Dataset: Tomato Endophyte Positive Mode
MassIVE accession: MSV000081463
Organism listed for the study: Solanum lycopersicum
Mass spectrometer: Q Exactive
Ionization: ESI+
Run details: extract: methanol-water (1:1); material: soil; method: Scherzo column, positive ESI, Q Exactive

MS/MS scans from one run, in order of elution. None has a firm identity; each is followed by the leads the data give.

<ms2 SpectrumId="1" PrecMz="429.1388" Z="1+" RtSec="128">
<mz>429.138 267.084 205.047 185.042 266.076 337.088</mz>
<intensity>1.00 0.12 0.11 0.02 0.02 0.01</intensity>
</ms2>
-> Tentatively COc1cc(C(O)C(O)CO)cc(OC)c1OC1OC(CO)C(O)C(O)C1O or a related isomer (C17H26O11, [M+Na]+). Class: Organooxygen compounds.
Annotated peaks: 429.138 precursor; 337.088 C14H18NaO8+ (C3H8O3 lost); 267.084 C11H16NaO6+; 266.076 C11H15NaO6+•; 205.047 C9H10NaO4+; 185.042 C6H10NaO5+
Chance of each structure for C17H26O11 [M+Na]+: COc1cc(C(O)C(O)CO)cc(OC)c1OC1OC(CO)C(O)C(O)C1O (0.69); other (0.31)

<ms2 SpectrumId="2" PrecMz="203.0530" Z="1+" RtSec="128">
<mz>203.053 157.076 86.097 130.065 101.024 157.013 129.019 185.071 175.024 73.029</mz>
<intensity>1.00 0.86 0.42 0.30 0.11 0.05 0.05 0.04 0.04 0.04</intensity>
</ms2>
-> By mass alone: 157.076 C10H9N2+, 130.065 C9H8N+. Formula: undetermined. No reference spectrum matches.

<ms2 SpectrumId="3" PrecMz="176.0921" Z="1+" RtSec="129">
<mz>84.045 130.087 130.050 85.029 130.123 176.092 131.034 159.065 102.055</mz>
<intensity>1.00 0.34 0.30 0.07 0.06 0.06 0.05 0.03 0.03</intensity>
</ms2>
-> [M+H]+ of C7H13NO4, probably Poly(gamma-ethyl L-glutamate), CCOC(=O)CCC(N)C(=O)O. Class: Carboxylic acids and derivatives.
Annotated peaks: 176.092 precursor; 131.034 C5H7O4+ (C2H7N lost); 130.087 C6H12NO2+ (CH2O2 lost); 130.050 C5H8NO3+ (C2H6O lost); 85.029 C4H5O2+ (C3H9NO2 lost); 84.045 C4H6NO+ (C3H8O3 lost)
Chance of each structure for C7H13NO4 [M+H]+: Poly(gamma-ethyl L-glutamate), CCOC(=O)CCC(N)C(=O)O (0.77); other (0.23)

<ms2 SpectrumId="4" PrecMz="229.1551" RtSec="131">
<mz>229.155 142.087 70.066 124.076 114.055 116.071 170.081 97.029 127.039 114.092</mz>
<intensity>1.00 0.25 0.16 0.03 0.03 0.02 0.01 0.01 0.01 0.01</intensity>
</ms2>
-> [M]+ of C11H21N2O3; best candidate, uncertain: Tmap, CC(C(=O)N1CCCC1C(=O)[O-])[N+](C)(C)C.
Annotated peaks: 229.155 precursor; 170.081 C8H12NO3+ (C3H9N lost); 142.087 C7H12NO2+ (C4H9NO lost); 127.039 C6H7O3+; 124.076 C7H10NO+; 116.071 C5H10NO2+; 114.092 C6H12NO+; 114.055 C5H8NO2+; 97.029 C5H5O2+; 70.066 C4H8N+
Chance of each structure for C11H20N2O3 [M]+: Tmap, CC(C(=O)N1CCCC1C(=O)[O-])[N+](C)(C)C (0.68); other (0.32)

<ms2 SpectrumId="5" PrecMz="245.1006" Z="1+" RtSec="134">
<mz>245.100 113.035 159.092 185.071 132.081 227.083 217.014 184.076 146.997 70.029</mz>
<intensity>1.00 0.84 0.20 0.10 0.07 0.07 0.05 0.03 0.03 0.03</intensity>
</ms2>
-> By mass alone: 113.035 C4H5N2O2+. Formula: undetermined. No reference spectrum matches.

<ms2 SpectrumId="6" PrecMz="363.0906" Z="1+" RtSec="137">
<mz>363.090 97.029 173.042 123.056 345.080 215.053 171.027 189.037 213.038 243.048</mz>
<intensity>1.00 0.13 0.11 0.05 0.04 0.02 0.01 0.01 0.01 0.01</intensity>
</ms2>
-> Ion formula probably C12H20NaO11+. This ion alone may not settle the call.
Annotated peaks: 363.090 precursor; 345.080 C12H18NaO10+ (H2O lost); 243.048 C8H12NaO7+; 215.053 C7H12NaO6+; 213.038 C7H10NaO6+; 189.037 C5H10NaO6+; 173.042 C5H10NaO5+; 171.027 C5H8NaO5+; 97.029 C5H5O2+

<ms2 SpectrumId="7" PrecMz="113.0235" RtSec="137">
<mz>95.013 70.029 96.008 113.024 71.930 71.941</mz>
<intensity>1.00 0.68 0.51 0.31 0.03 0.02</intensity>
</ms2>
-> [M+H]+ of C5H4O3; best candidate, uncertain: 2-Furoic acid, O=C(O)c1ccco1.

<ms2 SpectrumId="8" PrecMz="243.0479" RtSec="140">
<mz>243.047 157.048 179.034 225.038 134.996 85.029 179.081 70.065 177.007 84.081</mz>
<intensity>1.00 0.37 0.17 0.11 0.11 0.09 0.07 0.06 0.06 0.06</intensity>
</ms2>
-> Losses from the precursor: H2O to 225.038, C3H2O3 to 157.048. By mass alone: 85.029 C4H5O2+. Formula: undetermined. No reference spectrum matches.
